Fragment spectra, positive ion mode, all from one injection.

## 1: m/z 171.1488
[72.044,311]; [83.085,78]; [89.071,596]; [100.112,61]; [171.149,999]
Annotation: Ion C9H19N2O+, likely [M+H]+ of C9H18N2O; structure open. Retention time: 598 s.
Annotated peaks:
72.044: C3H6NO+ (C6H13N lost)
83.085: C6H11+ (C3H8N2O lost)
89.071: C3H9N2O+ (C6H10 lost)
100.112: C6H14N+ (C3H5NO lost)
171.149: precursor
Structure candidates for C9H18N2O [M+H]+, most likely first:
3-Cyclohexyl-1,1-dimethylurea, CN(C)C(=O)NC1CCCCC1, p=28%
not listed, p=72%

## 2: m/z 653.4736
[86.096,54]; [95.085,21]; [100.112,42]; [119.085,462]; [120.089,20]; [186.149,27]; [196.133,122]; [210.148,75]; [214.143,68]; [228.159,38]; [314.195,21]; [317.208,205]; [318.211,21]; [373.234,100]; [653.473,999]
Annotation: By mass alone: 119.085 C9H11+, 100.112 C6H14N+, 86.096 C5H12N+. Retention time: 599 s.

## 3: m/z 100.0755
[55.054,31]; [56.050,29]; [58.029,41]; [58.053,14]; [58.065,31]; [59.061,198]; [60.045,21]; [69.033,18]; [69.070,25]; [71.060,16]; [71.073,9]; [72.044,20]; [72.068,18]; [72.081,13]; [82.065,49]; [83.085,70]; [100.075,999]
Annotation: Composition C5H10NO+; not identified further. Retention time: 599 s.

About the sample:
Species: Alternaria
Acquired on: Q Exactive
Method: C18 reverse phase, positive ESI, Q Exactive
Time: 3 weeks
Extract: ethyl acetate
Material: fungal culture extract
Data set: Chemical and Genetic Fungal Diversity
Keywords: LCMS, ALTERNARIA
Accession: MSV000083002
